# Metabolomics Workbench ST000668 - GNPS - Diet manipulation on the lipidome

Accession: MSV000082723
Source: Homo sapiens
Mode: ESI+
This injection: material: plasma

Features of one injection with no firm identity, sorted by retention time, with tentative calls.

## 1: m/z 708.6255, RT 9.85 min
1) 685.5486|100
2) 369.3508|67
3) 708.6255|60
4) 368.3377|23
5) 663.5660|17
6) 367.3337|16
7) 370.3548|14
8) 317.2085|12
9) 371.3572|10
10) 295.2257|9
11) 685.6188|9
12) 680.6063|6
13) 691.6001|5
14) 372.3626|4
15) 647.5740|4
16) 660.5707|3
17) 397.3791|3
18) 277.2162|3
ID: Ion C47H82NO3+, likely [M+NH4]+ of C47H78O3; structure open.

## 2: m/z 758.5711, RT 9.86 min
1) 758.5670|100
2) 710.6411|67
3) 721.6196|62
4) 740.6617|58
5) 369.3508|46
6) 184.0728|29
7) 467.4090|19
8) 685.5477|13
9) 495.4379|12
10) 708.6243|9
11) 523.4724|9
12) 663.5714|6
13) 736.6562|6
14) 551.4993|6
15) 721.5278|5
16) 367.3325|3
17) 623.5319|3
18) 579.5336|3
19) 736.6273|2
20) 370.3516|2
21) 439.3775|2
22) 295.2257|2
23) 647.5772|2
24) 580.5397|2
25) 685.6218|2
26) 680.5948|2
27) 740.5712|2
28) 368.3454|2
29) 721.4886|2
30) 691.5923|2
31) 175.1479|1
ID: Best ion formula, uncertain: C42H81NO8P+. This scan alone may not settle the call.

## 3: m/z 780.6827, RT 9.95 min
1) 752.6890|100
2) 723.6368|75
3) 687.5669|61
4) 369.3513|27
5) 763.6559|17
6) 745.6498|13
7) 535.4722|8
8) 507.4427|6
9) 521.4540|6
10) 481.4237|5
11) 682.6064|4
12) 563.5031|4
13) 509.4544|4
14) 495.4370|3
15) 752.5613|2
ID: Precursor loses NH3 to 763.6559, CO to 752.6890, H2O + NH3 to 745.6498.

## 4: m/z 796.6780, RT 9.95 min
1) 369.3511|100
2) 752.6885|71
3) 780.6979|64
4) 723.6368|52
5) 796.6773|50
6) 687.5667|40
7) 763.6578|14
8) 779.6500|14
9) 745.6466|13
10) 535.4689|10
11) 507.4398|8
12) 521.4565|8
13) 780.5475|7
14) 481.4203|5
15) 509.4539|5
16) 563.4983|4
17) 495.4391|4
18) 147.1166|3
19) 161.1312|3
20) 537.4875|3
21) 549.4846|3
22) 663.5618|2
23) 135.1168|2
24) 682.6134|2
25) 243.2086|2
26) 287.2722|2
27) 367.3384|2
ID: Precursor loses NH3 to 779.6500, CO2 to 752.6885.

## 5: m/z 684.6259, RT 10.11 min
1) 369.3516|100 <C27H45+>
2) 367.3347|44 <C27H43+>
3) 684.6277|36 <C45H82NO3+ (precursor)>
4) 385.3461|18 <C27H45O+>
5) 413.2654|17
6) 149.0233|15 <C8H5O3+>
7) 391.2832|9
8) 667.5950|9
9) 649.5851|6
10) 299.2596|3
11) 161.1310|3
12) 279.1573|2
13) 147.1161|2
14) 167.0335|2
15) 135.1161|2
ID: Probably CE 18:1;O, C45H78O3, as [M+NH4]+.

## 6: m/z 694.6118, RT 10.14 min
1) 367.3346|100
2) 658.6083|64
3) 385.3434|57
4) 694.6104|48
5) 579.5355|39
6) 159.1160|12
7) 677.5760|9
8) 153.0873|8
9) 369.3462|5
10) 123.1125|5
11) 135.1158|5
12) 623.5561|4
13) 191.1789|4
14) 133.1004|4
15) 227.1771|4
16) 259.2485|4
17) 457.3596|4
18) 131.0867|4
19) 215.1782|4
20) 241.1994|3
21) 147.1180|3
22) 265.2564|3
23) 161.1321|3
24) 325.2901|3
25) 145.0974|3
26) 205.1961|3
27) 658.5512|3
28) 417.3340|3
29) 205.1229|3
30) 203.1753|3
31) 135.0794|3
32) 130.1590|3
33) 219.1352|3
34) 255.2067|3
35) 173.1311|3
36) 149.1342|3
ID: Low-mass fragments fit 159.1160 C12H15+, 135.1158 C10H15+.

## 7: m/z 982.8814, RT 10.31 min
1) 942.8431|100 <C60H112NO6+>
2) 968.8578|80 <C62H114NO6+>
3) 939.8113|30
4) 922.7796|18
5) 982.8730|17 <C63H116NO6+ (precursor)>
6) 369.3490|7 <C27H45+>
7) 102.1285|4
8) 968.6783|4
ID: Best ion formula, uncertain: C63H116NO6+. This scan alone may not settle the call.

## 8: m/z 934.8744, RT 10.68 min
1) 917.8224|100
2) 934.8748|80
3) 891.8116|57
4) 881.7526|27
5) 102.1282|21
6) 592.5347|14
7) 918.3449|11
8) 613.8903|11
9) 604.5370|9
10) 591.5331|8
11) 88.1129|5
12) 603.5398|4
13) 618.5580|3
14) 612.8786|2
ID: Best ion formula, uncertain: C59H116NO6+. Much of the strong signal is not assigned to this ion.

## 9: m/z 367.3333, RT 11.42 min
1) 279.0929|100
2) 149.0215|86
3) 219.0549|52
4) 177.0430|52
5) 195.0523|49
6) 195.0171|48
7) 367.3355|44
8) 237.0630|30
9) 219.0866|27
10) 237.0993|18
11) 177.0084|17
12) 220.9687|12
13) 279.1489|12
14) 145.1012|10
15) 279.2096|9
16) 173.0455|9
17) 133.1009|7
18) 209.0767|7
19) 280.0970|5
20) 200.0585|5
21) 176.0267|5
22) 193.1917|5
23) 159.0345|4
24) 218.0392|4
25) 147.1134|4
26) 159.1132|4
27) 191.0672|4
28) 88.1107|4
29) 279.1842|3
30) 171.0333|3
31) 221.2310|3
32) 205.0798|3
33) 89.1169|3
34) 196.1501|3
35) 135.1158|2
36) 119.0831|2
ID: Low-mass fragments fit 145.1012 C11H13+, 133.1009 C10H13+.
